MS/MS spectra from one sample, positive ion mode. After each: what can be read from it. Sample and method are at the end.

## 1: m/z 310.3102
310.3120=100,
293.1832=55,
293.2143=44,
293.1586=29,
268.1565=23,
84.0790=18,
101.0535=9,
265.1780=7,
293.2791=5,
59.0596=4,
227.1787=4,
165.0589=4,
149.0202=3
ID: Tentative composition C20H40NO+. A better scan would help confirm this. tR 3.5 min.

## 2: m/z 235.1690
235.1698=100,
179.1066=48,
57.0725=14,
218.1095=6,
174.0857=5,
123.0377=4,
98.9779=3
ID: [M+H]+ of C15H22O2; a weak lead is 3,5-Ditert-butyl-4-hydroxybenzaldehyde, CC(C)(C)c1cc(C=O)cc(C(C)(C)C)c1O or something close to it. tR 3.6 min.
Assigned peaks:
  m/z 235.1698 C15H23O2+ (precursor)
  m/z 179.1066 C11H15O2+ loss of C4H8
Candidates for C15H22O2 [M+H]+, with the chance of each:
  3,5-Ditert-butyl-4-hydroxybenzaldehyde, CC(C)(C)c1cc(C=O)cc(C(C)(C)C)c1O, p=0.43
  3,5-Di-tert-butylsalicylaldehyde, CC(C)(C)c1cc(C=O)c(O)c(C(C)(C)C)c1, p=0.06
  not listed, p=0.51

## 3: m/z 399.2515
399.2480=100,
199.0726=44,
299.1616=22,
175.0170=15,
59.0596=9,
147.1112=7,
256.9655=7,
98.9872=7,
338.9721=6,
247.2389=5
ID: Likely Tri(butoxyethyl)phosphate, CCCCOCCOP(=O)(OCCOCCCC)OCCOCCCC or a close isomer (C18H39O7P, [M+H]+). tR 3.6 min.
Assigned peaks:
  m/z 399.2480 C18H40O7P+ (precursor)
  m/z 299.1616 C12H28O6P+
  m/z 199.0726 C6H16O5P+
Candidates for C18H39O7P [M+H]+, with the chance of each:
  Tri(butoxyethyl)phosphate, CCCCOCCOP(=O)(OCCOCCCC)OCCOCCCC, p=0.43
  not listed, p=0.57

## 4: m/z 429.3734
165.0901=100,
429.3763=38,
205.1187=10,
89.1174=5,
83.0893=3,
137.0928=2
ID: Tentative composition C29H49O2+. tR 3.6 min.
Assigned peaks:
  m/z 429.3763 C29H49O2+ (precursor)
  m/z 165.0901 C10H13O2+

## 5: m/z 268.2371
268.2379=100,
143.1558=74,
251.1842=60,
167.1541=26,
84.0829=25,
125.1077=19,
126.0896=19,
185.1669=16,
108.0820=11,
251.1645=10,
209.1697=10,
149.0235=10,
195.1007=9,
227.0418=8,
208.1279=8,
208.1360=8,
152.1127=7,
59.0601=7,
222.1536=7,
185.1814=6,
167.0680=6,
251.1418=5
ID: Low-mass fragments fit 167.1541 C10H19N2+, 125.1077 C7H13N2+, 59.0601 C2H7N2+. No confident formula. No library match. tR 3.7 min.

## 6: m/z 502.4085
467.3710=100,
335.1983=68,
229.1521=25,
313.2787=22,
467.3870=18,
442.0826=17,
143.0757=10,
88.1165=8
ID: The ion is C28H56NO6+. A better scan would help confirm this. tR 3.7 min.

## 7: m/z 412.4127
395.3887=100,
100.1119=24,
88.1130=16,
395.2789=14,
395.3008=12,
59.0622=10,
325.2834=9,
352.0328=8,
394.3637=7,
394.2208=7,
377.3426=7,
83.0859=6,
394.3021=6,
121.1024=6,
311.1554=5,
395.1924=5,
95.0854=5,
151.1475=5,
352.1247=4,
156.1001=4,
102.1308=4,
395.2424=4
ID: Tentative composition C26H54NO2+. tR 3.8 min.
Assigned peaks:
  m/z 395.3887 C26H51O2+ loss of NH3
  m/z 151.1475 C11H19+
  m/z 121.1024 C9H13+
  m/z 95.0854 C7H11+
  m/z 83.0859 C6H11+

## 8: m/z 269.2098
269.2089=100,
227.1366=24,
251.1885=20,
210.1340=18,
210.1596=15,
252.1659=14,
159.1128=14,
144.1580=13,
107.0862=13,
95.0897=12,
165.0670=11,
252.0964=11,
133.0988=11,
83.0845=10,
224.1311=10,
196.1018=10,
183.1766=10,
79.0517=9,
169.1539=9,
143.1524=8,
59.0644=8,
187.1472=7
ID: Low-mass fragments fit 107.0862 C8H11+, 83.0845 C6H11+. No confident formula. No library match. tR 3.8 min.

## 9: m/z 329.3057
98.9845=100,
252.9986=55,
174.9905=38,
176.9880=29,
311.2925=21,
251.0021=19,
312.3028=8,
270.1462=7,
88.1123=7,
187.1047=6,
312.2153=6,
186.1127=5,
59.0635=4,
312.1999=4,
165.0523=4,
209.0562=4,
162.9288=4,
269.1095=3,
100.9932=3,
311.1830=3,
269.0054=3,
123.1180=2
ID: C20H41O3+; most likely C20H40O3 as [M+H]+. No structure assigned. Some main peaks are unassigned, so the spectrum may be mixed. tR 3.8 min.

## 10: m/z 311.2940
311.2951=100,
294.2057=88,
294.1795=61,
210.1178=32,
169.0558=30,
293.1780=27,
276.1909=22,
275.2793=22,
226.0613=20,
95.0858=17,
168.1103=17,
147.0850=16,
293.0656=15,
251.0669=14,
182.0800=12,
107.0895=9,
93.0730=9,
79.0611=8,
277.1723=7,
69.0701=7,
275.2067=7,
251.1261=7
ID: Tentative composition C20H39O2+. tR 3.9 min.

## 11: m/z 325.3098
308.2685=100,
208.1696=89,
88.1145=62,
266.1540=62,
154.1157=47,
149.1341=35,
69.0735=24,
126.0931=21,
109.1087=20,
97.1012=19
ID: Tentative composition C21H41O2+. This ion alone may not settle the call. tR 4.0 min.

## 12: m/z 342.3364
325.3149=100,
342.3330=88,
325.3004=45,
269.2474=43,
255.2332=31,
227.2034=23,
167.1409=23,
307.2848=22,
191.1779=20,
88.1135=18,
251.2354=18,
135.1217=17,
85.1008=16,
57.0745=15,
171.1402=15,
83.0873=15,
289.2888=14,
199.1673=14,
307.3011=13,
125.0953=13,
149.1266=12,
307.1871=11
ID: Neutral losses: H2O + NH3 to 307.3011. Low-mass fragments fit 85.1008 C6H13+. No confident formula. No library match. tR 4.0 min.

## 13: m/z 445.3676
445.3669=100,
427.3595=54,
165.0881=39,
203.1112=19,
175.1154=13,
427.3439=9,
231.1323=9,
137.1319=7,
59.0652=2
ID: The ion is C29H49O3+. A better scan would help confirm this. tR 4.0 min.

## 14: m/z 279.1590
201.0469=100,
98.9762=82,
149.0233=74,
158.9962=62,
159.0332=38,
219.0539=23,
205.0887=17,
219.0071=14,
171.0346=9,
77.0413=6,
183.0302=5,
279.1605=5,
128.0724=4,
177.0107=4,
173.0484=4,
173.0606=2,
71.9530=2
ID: Tentative composition C16H23O4+. May be an in-source fragment. tR 4.0 min.

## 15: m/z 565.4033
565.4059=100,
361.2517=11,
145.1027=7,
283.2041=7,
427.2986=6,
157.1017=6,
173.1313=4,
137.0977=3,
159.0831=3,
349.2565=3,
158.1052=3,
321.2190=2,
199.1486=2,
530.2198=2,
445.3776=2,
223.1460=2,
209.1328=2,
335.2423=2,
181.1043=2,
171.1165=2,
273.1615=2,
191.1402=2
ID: Tentative composition C40H53O2+. A better scan would help confirm this. tR 4.0 min.

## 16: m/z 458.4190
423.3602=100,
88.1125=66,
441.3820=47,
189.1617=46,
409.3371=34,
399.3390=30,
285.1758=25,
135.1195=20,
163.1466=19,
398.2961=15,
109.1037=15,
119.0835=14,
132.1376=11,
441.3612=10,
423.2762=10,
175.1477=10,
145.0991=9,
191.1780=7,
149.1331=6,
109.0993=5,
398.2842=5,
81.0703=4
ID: Low-mass fragments fit 149.1331 C11H17+, 132.1376 C7H18NO+, 88.1125 C5H14N+. No confident formula. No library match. tR 4.1 min.

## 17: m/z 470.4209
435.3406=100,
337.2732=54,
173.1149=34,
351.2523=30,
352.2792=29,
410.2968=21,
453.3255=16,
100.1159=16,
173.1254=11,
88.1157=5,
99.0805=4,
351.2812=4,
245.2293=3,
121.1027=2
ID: Tentative composition C28H56NO4+. The call may need more than this one scan. Some main peaks are unassigned, so the spectrum may be mixed. tR 4.1 min.

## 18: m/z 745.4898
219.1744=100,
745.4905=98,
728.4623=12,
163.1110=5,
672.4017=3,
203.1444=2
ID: Tentatively CC(C)(C)c1cc(Cn2c(=O)n(Cc3cc(C(C)(C)C)c(O)c(C(C)(C)C)c3)c(=O)n(Cc3cc(C(C)(C)C)c(O)c(C(C)(C)C)c3)c2=O)ccc1O (C44H61N3O6, [M+NH4]+). Likely class: Benzene and substituted derivatives. tR 4.1 min.
Assigned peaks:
  m/z 745.4905 C44H65N4O6+ (precursor)
  m/z 728.4623 C44H62N3O6+ loss of NH3
  m/z 219.1744 C15H23O+
  m/z 163.1110 C11H15O+
Candidates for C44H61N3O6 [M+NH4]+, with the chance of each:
  CC(C)(C)c1cc(Cn2c(=O)n(Cc3cc(C(C)(C)C)c(O)c(C(C)(C)C)c3)c(=O)n(Cc3cc(C(C)(C)C)c(O)c(C(C)(C)C)c3)c2=O)ccc1O, p=0.67
  not listed, p=0.33

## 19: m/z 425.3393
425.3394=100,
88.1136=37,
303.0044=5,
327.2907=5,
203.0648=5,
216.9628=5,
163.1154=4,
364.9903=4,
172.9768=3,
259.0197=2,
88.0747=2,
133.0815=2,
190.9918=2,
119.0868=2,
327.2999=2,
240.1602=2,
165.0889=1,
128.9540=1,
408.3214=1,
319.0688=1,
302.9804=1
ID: Tentative composition C29H45O2+. This ion alone may not settle the call. tR 4.4 min.

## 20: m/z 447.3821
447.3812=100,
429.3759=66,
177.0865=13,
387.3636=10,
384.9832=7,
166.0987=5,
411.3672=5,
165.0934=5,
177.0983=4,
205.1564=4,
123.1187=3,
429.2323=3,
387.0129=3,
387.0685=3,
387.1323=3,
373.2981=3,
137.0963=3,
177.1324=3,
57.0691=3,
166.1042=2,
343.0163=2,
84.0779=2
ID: Neutral losses: C2H4O2 to 387.3636. Tentative formulas, best first: C29H51O3+, score 0.40. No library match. tR 4.4 min.

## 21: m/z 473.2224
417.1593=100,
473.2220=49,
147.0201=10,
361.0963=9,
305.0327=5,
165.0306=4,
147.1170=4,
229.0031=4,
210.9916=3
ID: Neutral losses: C4H8 to 417.1593. Tentative formulas, best first: C23H39O6P2+, score 0.08. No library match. tR 4.5 min.

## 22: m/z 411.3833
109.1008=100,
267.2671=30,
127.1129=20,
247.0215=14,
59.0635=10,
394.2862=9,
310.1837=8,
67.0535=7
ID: Tentative formulas, best first: C26H51O3+, score 0.75. If right, neutral C26H50O3, [M+H]+. Assuming C26H51O3+: fragments: 267.2671 C18H35O+, 109.1008 C8H13+, 67.0535 C5H7+. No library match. tR 4.5 min.

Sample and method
Species: Homo sapiens
Material: white adipose tissue
Dose: 1 uM
Method: positive ion mode
Time: 7 days
Study: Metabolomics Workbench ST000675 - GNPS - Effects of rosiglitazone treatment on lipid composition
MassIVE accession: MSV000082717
